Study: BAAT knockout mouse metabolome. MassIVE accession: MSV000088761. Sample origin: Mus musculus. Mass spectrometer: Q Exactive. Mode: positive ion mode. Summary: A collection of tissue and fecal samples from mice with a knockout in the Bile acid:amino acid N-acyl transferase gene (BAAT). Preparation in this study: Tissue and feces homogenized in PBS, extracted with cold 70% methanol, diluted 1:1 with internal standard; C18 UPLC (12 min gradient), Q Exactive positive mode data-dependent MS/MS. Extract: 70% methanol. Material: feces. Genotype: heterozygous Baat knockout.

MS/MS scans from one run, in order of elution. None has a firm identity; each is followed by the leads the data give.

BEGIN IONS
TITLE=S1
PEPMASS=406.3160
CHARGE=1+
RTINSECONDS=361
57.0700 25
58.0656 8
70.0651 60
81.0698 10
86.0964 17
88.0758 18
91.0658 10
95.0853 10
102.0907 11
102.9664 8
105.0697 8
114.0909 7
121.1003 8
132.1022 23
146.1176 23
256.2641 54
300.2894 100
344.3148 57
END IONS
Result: Best ion formula, uncertain: C21H44NO6+. (p = 0.56).
Annotated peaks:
- 57.0700: C4H9+
- 58.0656: C3H8N+
- 70.0651: C4H8N+
- 81.0698: C6H9+
- 86.0964: C5H12N+
- 88.0758: C4H10NO+
- 95.0853: C7H11+
- 102.0907: C5H12NO+
- 105.0697: C8H9+
- 114.0909: C6H12NO+
- 121.1003: C9H13+
- 132.1022: C6H14NO2+
- 146.1176: C7H16NO2+
- 256.2641: C16H34NO+
- 300.2894: C18H38NO2+
- 344.3148: C20H42NO3+ (CH2O3 lost)

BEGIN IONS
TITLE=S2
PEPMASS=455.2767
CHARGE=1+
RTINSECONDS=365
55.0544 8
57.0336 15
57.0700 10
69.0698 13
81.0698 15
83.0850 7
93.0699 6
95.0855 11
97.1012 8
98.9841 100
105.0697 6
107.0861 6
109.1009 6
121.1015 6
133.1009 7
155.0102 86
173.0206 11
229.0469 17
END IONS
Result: Tentatively the lipid LPG O-15:1 (C21H43O8P, [M+H]+). (p = 0.68).
Annotated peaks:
- 55.0544: C4H7+
- 57.0336: C3H5O+
- 57.0700: C4H9+
- 69.0698: C5H9+
- 81.0698: C6H9+
- 83.0850: C6H11+
- 93.0699: C7H9+
- 95.0855: C7H11+
- 97.1012: C7H13+
- 98.9841: H4O4P+
- 105.0697: C8H9+
- 107.0861: C8H11+
- 109.1009: C8H13+
- 121.1015: C9H13+
- 133.1009: C10H13+
- 155.0102: C3H8O5P+
- 173.0206: C3H10O6P+
- 229.0469: C6H14O7P+

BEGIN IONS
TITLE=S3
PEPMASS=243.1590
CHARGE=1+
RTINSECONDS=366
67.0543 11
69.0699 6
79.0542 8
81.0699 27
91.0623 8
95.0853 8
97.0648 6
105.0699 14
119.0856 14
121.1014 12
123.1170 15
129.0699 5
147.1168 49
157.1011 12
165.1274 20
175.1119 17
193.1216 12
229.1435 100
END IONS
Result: Tentatively the lipid FA 12:2;O2 methyl ester (C13H22O4, [M+H]+). (p = 0.54).
Annotated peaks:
- 67.0543: C5H7+
- 69.0699: C5H9+
- 79.0542: C6H7+
- 81.0699: C6H9+
- 95.0853: C7H11+
- 97.0648: C6H9O+
- 105.0699: C8H9+
- 119.0856: C9H11+
- 121.1014: C9H13+
- 123.1170: C9H15+
- 129.0699: C10H9+
- 147.1168: C11H15+ (C2H8O4 lost)
- 157.1011: C12H13+ (CH10O4 lost)
- 165.1274: C11H17O+ (C2H6O3 lost)
- 175.1119: C12H15O+ (CH8O3 lost)
- 193.1216: C12H17O2+ (CH6O2 lost)
- 229.1435: C12H21O4+ (CH2 lost)

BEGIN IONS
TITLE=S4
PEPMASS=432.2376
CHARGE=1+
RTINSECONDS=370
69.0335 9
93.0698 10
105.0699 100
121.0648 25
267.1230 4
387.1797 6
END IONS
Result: Best ion formula, uncertain: C24H34NO6+. (p = 0.85).
Annotated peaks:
- 69.0335: C4H5O+
- 93.0698: C7H9+
- 105.0699: C8H9+
- 121.0648: C8H9O+
- 267.1230: C14H19O5+
- 387.1797: C22H27O6+ (C2H7N lost)

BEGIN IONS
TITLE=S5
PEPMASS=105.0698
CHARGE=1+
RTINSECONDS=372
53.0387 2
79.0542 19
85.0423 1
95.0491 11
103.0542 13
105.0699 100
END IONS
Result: Composition C8H9+; not identified further.

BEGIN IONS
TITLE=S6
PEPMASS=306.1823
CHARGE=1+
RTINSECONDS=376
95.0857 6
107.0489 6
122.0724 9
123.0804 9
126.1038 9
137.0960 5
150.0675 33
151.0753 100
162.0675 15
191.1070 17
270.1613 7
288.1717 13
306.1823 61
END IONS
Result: Ranked ion formulas (unconfirmed): C14H29NO4P+ (score 0.15, explains 100%). Mass differences fit H2O to 288.1717. Small ions: 123.0804 C8H11O+, 107.0489 C7H7O+, 95.0857 C7H11+.

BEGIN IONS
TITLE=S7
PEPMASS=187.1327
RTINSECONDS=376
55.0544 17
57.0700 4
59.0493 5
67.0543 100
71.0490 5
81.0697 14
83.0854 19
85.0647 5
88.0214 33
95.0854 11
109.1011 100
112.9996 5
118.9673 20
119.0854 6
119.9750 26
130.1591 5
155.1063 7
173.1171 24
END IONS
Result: Ion C10H19O3+, likely [M+H]+ of C10H18O3; structure open. (p = 0.87).
Annotated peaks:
- 55.0544: C4H7+
- 57.0700: C4H9+
- 59.0493: C3H7O+
- 67.0543: C5H7+
- 71.0490: C4H7O+
- 81.0697: C6H9+
- 83.0854: C6H11+
- 85.0647: C5H9O+
- 95.0854: C7H11+ (C3H8O3 lost)
- 109.1011: C8H13+ (C2H6O3 lost)
- 119.0854: C9H11+ (CH8O3 lost)
- 155.1063: C9H15O2+ (CH4O lost)
- 173.1171: C9H17O3+ (CH2 lost)
Chance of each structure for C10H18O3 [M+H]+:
- Methyl 9-oxononanoate, COC(=O)CCCCCCCC=O: 0.06
- methyl 2-formyloctanoate, CCCCCCC(C=O)C(=O)OC: 0.04
- none of these: 0.90

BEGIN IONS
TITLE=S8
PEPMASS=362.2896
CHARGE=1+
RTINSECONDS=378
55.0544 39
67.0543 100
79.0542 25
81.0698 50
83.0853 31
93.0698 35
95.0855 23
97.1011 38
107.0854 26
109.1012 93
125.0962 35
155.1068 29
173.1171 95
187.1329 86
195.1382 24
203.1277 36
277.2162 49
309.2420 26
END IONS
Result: Ion C19H40NO5+, likely [M+NH4]+ of C19H36O5; structure open. Class: Fatty Acyls. (p = 0.99).
Annotated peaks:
- 55.0544: C4H7+
- 67.0543: C5H7+
- 79.0542: C6H7+
- 81.0698: C6H9+
- 83.0853: C6H11+
- 93.0698: C7H9+
- 95.0855: C7H11+
- 97.1011: C7H13+
- 107.0854: C8H11+
- 109.1012: C8H13+
- 125.0962: C8H13O+
- 155.1068: C9H15O2+
- 173.1171: C9H17O3+
- 187.1329: C10H19O3+
- 195.1382: C12H19O2+
- 203.1277: C10H19O4+
- 277.2162: C18H29O2+ (CH11NO3 lost)
- 309.2420: C19H33O3+ (2 H2O + NH3 lost)

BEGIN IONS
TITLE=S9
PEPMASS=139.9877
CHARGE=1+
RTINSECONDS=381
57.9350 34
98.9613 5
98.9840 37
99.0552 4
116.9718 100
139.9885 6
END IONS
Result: Reads as inorganic or metal-containing ion. (p = 0.80)

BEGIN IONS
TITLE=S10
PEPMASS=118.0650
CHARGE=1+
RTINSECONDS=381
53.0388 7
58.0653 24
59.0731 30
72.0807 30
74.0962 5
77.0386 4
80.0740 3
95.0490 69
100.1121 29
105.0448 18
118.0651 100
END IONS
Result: Composition C8H8N+; not identified further.

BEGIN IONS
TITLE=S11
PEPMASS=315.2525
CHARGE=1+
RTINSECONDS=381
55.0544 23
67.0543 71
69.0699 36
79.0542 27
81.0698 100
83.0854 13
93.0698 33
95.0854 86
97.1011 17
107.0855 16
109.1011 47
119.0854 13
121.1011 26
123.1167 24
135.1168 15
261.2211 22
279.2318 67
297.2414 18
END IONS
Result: Tentatively the lipid FA 18:1;O2 (C18H34O4, [M+H]+). (p = 0.55).
Annotated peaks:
- 55.0544: C4H7+
- 67.0543: C5H7+
- 69.0699: C5H9+
- 79.0542: C6H7+
- 81.0698: C6H9+
- 83.0854: C6H11+
- 93.0698: C7H9+
- 95.0854: C7H11+
- 97.1011: C7H13+
- 107.0855: C8H11+
- 109.1011: C8H13+
- 119.0854: C9H11+
- 121.1011: C9H13+
- 123.1167: C9H15+
- 135.1168: C10H15+
- 261.2211: C18H29O+ (3 H2O lost)
- 279.2318: C18H31O2+ (2 H2O lost)
- 297.2414: C18H33O3+ (H2O lost)

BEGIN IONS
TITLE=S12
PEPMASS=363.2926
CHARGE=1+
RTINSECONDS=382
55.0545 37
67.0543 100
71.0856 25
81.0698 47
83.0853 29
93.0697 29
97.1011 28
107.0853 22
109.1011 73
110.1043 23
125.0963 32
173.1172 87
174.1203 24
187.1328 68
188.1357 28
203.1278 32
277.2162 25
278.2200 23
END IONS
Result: Tentatively the lipid FA 18:1;O3 methyl ester (C19H36O5, [M+NH4]+). The selected precursor is its M+1 isotope peak. (p = 0.54)

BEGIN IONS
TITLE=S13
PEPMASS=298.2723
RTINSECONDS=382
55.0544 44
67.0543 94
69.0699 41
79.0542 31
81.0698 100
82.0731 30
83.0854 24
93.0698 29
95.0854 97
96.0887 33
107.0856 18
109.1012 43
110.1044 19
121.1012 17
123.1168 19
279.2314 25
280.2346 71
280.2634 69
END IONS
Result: Composition C18H36NO2+; not identified further. (p = 0.97).
Annotated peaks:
- 55.0544: C4H7+
- 67.0543: C5H7+
- 69.0699: C5H9+
- 79.0542: C6H7+
- 81.0698: C6H9+
- 83.0854: C6H11+
- 93.0698: C7H9+
- 95.0854: C7H11+
- 107.0856: C8H11+
- 109.1012: C8H13+
- 121.1012: C9H13+
- 123.1168: C9H15+
- 280.2634: C18H34NO+ (H2O lost)

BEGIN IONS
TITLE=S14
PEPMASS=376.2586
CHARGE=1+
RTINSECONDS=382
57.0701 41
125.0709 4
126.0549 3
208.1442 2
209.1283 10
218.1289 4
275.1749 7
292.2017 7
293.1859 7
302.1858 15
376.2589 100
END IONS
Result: [M+H]+ of C21H33N3O3, probably CC(C)(C)C(=O)Nc1cc(NC(=O)C(C)(C)C)cc(NC(=O)C(C)(C)C)c1. Class: Benzene and substituted derivatives. (p = 0.75).
Annotated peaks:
- 57.0701: C4H9+ (piece *C(C)(C)C)
- 125.0709: C6H9N2O+
- 126.0549: C6H8NO2+
- 208.1442: C11H18N3O+
- 209.1283: C11H17N2O2+
- 218.1289: C12H16N3O+
- 275.1749: C16H23N2O2+ (piece *c1cc(NC(=O)C(C)(C)C)cc(NC(=O)C(C)(C)C)c1)
- 292.2017: C16H26N3O2+ (piece *Nc1cc(NC(=O)C(C)(C)C)cc(NC(=O)C(C)(C)C)c1)
- 293.1859: C16H25N2O3+ (C5H9N lost)
- 302.1858: C17H24N3O2+ (C4H10O lost)
- 376.2589: C21H34N3O3+ precursor
Chance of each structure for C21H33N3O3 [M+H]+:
- CC(C)(C)C(=O)Nc1cc(NC(=O)C(C)(C)C)cc(NC(=O)C(C)(C)C)c1: 0.75
- none of these: 0.25

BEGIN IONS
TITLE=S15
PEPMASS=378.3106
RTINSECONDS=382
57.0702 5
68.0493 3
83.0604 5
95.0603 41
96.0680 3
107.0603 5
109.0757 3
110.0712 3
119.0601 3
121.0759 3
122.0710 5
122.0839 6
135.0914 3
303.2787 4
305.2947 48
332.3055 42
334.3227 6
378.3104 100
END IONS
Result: Composition C22H40N3O2+; not identified further. Class: Carboxylic acids and derivatives. A better scan would help confirm this. (p = 0.92).
Annotated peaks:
- 57.0702: C4H9+
- 68.0493: C4H6N+
- 83.0604: C4H7N2+
- 95.0603: C5H7N2+
- 107.0603: C6H7N2+
- 109.0757: C6H9N2+
- 110.0712: C5H8N3+
- 119.0601: C7H7N2+
- 121.0759: C7H9N2+
- 122.0710: C6H8N3+
- 122.0839: C7H10N2+•
- 135.0914: C8H11N2+
- 303.2787: C20H35N2+ (C2H5NO2 lost)
- 305.2947: C20H37N2+ (C2H3NO2 lost)
- 332.3055: C21H38N3+ (CH2O2 lost)
- 334.3227: C21H40N3+ (CO2 lost)
- 378.3104: C22H40N3O2+ precursor
Chance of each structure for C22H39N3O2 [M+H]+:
- CCCCCCC=CCCCCCCCCNC(Cc1cnc[nH]1)C(=O)O (in silico): 0.06
- CCCCCCCCCCCCCCCC1NC(C(=O)O)Cc2[nH]cnc21 (in silico): 0.05
- none of these: 0.89
